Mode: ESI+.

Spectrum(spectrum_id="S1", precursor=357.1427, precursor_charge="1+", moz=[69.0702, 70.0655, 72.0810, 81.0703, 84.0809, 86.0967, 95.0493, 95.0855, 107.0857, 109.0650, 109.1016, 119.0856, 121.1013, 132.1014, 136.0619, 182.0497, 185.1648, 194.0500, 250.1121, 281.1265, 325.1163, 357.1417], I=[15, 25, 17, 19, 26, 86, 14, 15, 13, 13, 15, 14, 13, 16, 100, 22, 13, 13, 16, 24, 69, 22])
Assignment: Neutral losses: CH4O to 325.1163. Small ions: 121.1013 C9H13+, 119.0856 C9H11+, 109.1016 C8H13+, 107.0857 C8H11+, 95.0855 C7H11+, 86.0967 C5H12N+, 84.0809 C5H10N+, 81.0703 C6H9+, 72.0810 C4H10N+, 70.0655 C4H8N+, 69.0702 C5H9+. Possible markers: 86.0967 (leucine or isoleucine immonium), 84.0809 (lysine or pipecolate immonium), 70.0655 (proline immonium). Formula: undetermined. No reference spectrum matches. Retention 3.1 min.

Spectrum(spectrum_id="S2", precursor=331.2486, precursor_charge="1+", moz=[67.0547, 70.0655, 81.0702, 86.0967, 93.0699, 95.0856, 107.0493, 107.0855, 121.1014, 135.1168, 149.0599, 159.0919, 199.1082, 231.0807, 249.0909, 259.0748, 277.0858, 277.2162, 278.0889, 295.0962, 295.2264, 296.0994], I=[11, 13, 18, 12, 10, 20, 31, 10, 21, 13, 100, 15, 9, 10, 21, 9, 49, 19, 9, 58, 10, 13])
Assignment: Neutral losses: 3 H2O to 277.2162. Small ions: 159.0919 C10H11N2+, 121.1014 C9H13+, 107.0855 C8H11+, 95.0856 C7H11+, 93.0699 C7H9+, 86.0967 C5H12N+, 81.0702 C6H9+, 70.0655 C4H8N+, 67.0547 C5H7+. Possible markers: 159.0919 (tryptophan immonium). Formula: undetermined. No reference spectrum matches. Retention 3.1 min.

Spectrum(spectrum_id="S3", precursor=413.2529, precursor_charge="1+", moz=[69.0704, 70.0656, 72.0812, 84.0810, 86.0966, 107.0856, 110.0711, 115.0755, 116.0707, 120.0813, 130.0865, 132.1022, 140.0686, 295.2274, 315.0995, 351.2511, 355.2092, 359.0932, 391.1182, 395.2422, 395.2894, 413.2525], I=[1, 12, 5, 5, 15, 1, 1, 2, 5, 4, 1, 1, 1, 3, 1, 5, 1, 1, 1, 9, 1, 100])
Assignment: Neutral losses: H2O to 395.2422. Small ions: 116.0707 C5H10NO2+, 107.0856 C8H11+, 86.0966 C5H12N+, 84.0810 C5H10N+, 72.0812 C4H10N+, 70.0656 C4H8N+, 69.0704 C5H9+. Possible markers: 86.0966 (leucine or isoleucine immonium), 84.0810 (lysine or pipecolate immonium), 70.0656 (proline immonium). Formula: undetermined. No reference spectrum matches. Retention 3.1 min.

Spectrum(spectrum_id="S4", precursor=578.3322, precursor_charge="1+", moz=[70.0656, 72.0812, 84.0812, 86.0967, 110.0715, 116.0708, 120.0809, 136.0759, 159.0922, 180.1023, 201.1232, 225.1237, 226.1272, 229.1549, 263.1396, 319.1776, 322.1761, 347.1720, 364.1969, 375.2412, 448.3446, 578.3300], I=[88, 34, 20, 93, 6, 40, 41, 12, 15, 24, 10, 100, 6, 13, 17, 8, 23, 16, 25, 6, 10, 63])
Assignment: Small ions: 116.0708 C5H10NO2+, 86.0967 C5H12N+, 84.0812 C5H10N+, 72.0812 C4H10N+, 70.0656 C4H8N+. Possible markers: 86.0967 (leucine or isoleucine immonium), 84.0812 (lysine or pipecolate immonium), 70.0656 (proline immonium). Formula: undetermined. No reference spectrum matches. Retention 3.1 min.

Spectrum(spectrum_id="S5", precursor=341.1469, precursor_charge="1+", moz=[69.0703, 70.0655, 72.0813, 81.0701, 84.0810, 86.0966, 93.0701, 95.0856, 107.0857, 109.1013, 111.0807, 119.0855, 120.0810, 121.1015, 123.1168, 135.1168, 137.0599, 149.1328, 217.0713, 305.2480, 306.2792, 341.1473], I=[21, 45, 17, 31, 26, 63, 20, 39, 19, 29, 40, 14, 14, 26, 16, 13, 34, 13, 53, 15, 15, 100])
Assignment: Small ions: 149.1328 C11H17+, 135.1168 C10H15+, 123.1168 C9H15+, 121.1015 C9H13+, 119.0855 C9H11+, 109.1013 C8H13+, 107.0857 C8H11+, 95.0856 C7H11+, 93.0701 C7H9+, 86.0966 C5H12N+, 84.0810 C5H10N+, 81.0701 C6H9+, 72.0813 C4H10N+, 70.0655 C4H8N+, 69.0703 C5H9+. Possible markers: 86.0966 (leucine or isoleucine immonium), 84.0810 (lysine or pipecolate immonium), 70.0655 (proline immonium). Formula: undetermined. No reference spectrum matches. Retention 3.1 min.

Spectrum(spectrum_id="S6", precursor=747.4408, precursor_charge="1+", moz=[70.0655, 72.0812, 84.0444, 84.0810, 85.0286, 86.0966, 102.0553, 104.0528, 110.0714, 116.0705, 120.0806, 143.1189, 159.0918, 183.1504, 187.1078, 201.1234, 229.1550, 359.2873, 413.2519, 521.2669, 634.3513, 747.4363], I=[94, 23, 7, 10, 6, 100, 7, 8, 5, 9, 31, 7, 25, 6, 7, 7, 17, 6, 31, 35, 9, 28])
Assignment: Likely formula C34H60N8O9 ([M+Na]+, ion C34H60N8NaO9+). This ion alone may not settle the call. Estimated probability 0.90. Retention 3.1 min.
Peak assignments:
- 70.0655 C4H8N+
- 72.0812 C4H10N+
- 84.0444 C4H6NO+
- 84.0810 C5H10N+
- 85.0286 C4H5O2+
- 86.0966 C5H12N+
- 102.0553 C4H8NO2+
- 110.0714 C5H8N3+
- 116.0705 C5H10NO2+
- 143.1189 C7H15N2O+
- 159.0918 C10H11N2+
- 183.1504 C10H19N2O+
- 187.1078 C8H15N2O3+
- 201.1234 C9H17N2O3+
- 634.3513 C28H49N7NaO8+
- 747.4363 C34H60N8NaO9+ precursor

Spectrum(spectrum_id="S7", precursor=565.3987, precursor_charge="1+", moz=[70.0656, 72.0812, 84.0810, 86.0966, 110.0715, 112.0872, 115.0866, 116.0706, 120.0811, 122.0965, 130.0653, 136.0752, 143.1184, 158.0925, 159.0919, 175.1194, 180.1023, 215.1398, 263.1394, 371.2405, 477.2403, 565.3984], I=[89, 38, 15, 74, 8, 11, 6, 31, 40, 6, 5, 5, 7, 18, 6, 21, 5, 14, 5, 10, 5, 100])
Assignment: Tentative composition C30H53N4O6+. This spectrum alone may not be enough to confirm it. Estimated probability 0.54. Retention 3.1 min.
Peak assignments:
- 70.0656 C4H8N+
- 72.0812 C4H10N+
- 84.0810 C5H10N+
- 86.0966 C5H12N+
- 110.0715 C5H8N3+
- 112.0872 C5H10N3+
- 115.0866 C5H11N2O+
- 116.0706 C5H10NO2+
- 122.0965 C8H12N+
- 130.0653 C9H8N+
- 136.0752 C8H10NO+
- 143.1184 C7H15N2O+
- 158.0925 C6H12N3O2+
- 159.0919 C10H11N2+
- 175.1194 C6H15N4O2+
- 180.1023 C10H14NO2+
- 215.1398 C10H19N2O3+
- 263.1394 C14H19N2O3+
- 371.2405 C18H33N3O5+•
- 565.3984 C30H53N4O6+ precursor

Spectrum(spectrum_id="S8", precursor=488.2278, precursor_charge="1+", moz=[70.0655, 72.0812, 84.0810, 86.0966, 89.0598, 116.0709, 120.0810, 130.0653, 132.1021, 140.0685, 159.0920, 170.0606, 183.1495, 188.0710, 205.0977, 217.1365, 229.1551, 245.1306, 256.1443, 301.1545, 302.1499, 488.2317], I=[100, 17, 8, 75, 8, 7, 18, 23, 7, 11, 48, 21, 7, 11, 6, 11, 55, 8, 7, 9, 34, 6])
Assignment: [M+H]+ of C27H29N5O4; probably NC(Cc1c[nH]c2ccccc12)C(=O)N1CCCC1C(=O)NC(Cc1c[nH]c2ccccc12)C(=O)O or a near isomer. Estimated probability 0.71. Retention 3.1 min.
Possible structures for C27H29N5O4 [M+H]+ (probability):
- NC(Cc1c[nH]c2ccccc12)C(=O)N1CCCC1C(=O)NC(Cc1c[nH]c2ccccc12)C(=O)O (0.71)
- none of these (0.29)
Peak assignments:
- 70.0655 C4H8N+
- 72.0812 C4H10N+
- 84.0810 C5H10N+
- 86.0966 C5H12N+
- 116.0709 C5H10NO2+
- 130.0653 C9H8N+
- 132.1021 C6H14NO2+
- 140.0685 C5H8N4O+•
- 159.0920 C10H11N2+
- 170.0606 C11H8NO+
- 183.1495 C10H19N2O+
- 188.0710 C11H10NO2+
- 205.0977 C11H13N2O2+
- 229.1551 C11H21N2O3+
- 256.1443 C15H18N3O+
- 301.1545 C17H21N2O3+
- 302.1499 C16H20N3O3+
- 488.2317 C27H30N5O4+ precursor

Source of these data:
Species: Mus musculus
MS platform: Q Exactive
Material: feces
Strain: C57BL/6N
Method: C18 UHPLC, Q Exactive, positive mode
Project: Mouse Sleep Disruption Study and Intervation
